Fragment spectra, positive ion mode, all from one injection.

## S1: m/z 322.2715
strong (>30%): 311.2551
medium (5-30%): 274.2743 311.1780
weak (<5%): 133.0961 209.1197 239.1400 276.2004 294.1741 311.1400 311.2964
Best ion formula, uncertain: C18H37NNaO2+. This ion alone may not settle the call. Some main peaks are unassigned, so the spectrum may be mixed. It comes off at 2.3 min.

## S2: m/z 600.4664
strong (>30%): 556.4420 600.4669 [precursor]
medium (5-30%): 133.0857 [C6H13O3+] 177.1116 [C8H17O4+] 371.2292 [C16H35O9+] 415.2537 [C18H39O10+]
weak (<5%): 89.0607 539.4158 [C28H59O9+ (C2H7NO lost)] 546.4011 583.4361
Ion formula C30H66NO10+; adduct and structure open. Likely class: Organooxygen compounds. It comes off at 1.5 min.

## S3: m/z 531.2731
strong (>30%): 119.0864 [C9H11+] 531.2742 [precursor]
medium (5-30%): 133.0657 [C9H9O+] 263.1282 [C15H19O4+] 397.2016 [C24H29O5+] 411.1823 [C24H27O6+] 526.4319 527.4346
weak (<5%): 307.1193 527.1740
Best ion formula, uncertain: C33H39O6+. This ion alone may not settle the call. It comes off at 2.1 min.

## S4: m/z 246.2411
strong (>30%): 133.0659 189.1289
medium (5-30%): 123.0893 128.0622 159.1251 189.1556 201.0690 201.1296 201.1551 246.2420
No confident formula. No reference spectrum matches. It comes off at 1.5 min.

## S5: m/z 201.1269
strong (>30%): 133.0640 [C9H9O+ (C5H8 lost)] 189.1277
medium (5-30%): 98.9721 159.1125 201.1292 [precursor]
weak (<5%): 119.0855 127.0904 128.0665 136.0019 189.0712
Best ion formula, uncertain: C14H17O+. It comes off at 1.5 min.

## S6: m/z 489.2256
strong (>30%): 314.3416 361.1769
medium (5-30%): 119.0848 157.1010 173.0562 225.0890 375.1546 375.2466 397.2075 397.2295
Small ions: 157.1010 C12H13+, 119.0848 C9H11+. No confident formula. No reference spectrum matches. It comes off at 1.5 min.

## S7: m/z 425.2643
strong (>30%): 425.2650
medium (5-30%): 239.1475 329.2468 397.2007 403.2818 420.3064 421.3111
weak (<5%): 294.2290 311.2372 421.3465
Best ion formula, uncertain: C25H38NaO4+. This ion alone may not settle the call. It comes off at 2.1 min.

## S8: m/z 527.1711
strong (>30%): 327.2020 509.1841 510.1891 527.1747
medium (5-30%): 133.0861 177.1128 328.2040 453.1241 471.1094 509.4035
Best ion formula, uncertain: C23H38KO7P2+. This ion alone may not settle the call. It comes off at 2.1 min.

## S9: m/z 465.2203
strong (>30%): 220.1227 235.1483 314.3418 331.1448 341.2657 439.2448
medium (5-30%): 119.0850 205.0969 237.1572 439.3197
Small ions: 119.0850 C9H11+. No confident formula. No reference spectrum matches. It comes off at 1.8 min.

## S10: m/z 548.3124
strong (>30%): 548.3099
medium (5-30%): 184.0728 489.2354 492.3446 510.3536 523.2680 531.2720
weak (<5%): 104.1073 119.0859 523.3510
Small ions: 119.0859 C9H11+, 104.1073 C5H14NO+. Often a marker: 104.1073 (choline); isomers are possible. No confident formula. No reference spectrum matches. It comes off at 1.9 min.

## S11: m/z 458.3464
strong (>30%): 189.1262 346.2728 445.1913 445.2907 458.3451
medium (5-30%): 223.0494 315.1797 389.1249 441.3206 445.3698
Best ion formula, uncertain: C25H48NO6+. A better scan would help confirm this. It comes off at 1.6 min.

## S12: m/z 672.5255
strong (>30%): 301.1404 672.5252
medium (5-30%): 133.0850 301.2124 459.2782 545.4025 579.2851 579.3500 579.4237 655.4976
Best ion formula, uncertain: C34H74NO11+. A better scan would help confirm this. Some main peaks are unassigned, so the spectrum may be mixed. It comes off at 2.3 min.

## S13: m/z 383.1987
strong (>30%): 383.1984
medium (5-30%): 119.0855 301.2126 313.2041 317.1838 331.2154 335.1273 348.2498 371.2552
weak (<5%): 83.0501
Small ions: 119.0855 C9H11+. No confident formula. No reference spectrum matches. It comes off at 2.3 min.

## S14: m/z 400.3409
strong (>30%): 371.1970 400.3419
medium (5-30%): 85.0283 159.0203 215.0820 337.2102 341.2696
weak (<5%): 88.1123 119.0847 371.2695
Best ion formula, uncertain: C23H46NO4+. It comes off at 1.4 min.

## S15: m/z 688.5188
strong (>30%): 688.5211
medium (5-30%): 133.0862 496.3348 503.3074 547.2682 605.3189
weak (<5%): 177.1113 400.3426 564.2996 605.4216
Best ion formula, uncertain: C34H74NO12+. A better scan would help confirm this. It comes off at 1.4 min.

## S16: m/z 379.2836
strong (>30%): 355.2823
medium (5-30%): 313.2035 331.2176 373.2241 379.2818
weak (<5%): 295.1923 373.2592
Best ion formula, uncertain: C23H39O4+. A better scan would help confirm this. It comes off at 2.2 min.

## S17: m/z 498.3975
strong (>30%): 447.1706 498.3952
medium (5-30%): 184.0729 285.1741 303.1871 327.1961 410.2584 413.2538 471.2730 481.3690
Neutral losses: NH3 to 481.3690. No confident formula. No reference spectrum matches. It comes off at 1.4 min.

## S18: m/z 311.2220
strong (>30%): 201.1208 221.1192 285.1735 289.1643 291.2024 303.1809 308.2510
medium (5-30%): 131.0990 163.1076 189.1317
No confident formula. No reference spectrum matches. It comes off at 1.5 min.

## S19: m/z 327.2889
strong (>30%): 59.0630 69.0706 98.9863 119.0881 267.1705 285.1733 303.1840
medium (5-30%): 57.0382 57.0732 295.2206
Small ions: 69.0706 C5H9+. No confident formula. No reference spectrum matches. It comes off at 1.4 min.

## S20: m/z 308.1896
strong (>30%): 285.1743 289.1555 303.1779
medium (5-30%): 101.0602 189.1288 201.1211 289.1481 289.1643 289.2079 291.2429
Small ions: 101.0602 C5H9O2+. No confident formula. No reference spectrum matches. It comes off at 1.5 min.

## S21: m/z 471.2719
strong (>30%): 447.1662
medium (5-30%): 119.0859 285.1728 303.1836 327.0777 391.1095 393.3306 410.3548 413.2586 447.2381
Best ion formula, uncertain: C26H40NaO6+. Some main peaks are unassigned, so the spectrum may be mixed. It comes off at 1.4 min.

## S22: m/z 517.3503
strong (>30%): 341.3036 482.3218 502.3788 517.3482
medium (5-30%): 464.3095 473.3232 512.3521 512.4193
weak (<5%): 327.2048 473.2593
Ion formula C26H54KO7+; adduct and structure open. This ion alone may not settle the call. It comes off at 2.5 min.

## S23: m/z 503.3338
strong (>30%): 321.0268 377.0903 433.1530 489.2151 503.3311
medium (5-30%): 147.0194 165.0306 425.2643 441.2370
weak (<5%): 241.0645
Ion formula C28H48NaO6+; adduct and structure open. Some main peaks are unassigned, so the spectrum may be mixed. It comes off at 2.1 min.

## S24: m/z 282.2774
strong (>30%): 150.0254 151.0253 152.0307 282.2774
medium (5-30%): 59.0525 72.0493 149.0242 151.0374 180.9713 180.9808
Best ion formula, uncertain: C18H36NO+. This ion alone may not settle the call. Some main peaks are unassigned, so the spectrum may be mixed. It comes off at 1.7 min.

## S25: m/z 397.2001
strong (>30%): 119.0857 [C9H11+] 329.2437 397.2009 [precursor]
medium (5-30%): 133.0645 [C9H9O+] 135.0805 [C9H11O+] 207.1019 [C12H15O3+] 263.1313 329.1630
weak (<5%): 117.0719 307.2400
Best ion formula, uncertain: C24H29O5+. It comes off at 2.1 min.

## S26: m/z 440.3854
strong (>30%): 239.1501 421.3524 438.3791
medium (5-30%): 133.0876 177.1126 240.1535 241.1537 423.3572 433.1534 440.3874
C23H52NO6+; most likely C23H48O6 as [M+NH4]+. No structure assigned. The selected precursor is its M+2 isotope peak. It comes off at 2.1 min.

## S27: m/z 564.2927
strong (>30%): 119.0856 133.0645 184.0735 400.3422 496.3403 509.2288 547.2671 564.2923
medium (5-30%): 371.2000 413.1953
Neutral losses: NH3 to 547.2671. Small ions: 119.0856 C9H11+. No confident formula. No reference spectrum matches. It comes off at 1.4 min.

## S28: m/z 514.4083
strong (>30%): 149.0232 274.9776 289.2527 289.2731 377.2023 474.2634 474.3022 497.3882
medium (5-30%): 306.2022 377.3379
No confident formula. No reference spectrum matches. It comes off at 2.4 min.

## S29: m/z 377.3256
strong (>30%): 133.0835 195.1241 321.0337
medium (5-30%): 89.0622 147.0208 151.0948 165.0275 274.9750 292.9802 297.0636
C21H45O5+; most likely C21H44O5 as [M+H]+. No structure assigned. It comes off at 2.1 min.

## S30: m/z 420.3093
strong (>30%): 131.0870 311.2384 [C22H31O+] 329.2437 397.2016 403.2851 [C25H39O4+ (NH3 lost)] 420.3103 [precursor]
medium (5-30%): 119.0855 [C9H11+] 133.1019 [C10H13+] 145.1015 [C11H13+] 293.2234
Ion formula C25H42NO4+; adduct and structure open. It comes off at 2.1 min.

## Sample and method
Organism or sample type: Mus musculus
Material: retinal tissue
Genotype: Abca1/Abcg1 double knockout, rod specific
Time: 1 year old
Dataset: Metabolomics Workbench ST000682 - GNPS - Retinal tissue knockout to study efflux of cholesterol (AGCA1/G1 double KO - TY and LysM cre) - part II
Tags: Metabolomics Workbench, ST000682, MS analysis
Repository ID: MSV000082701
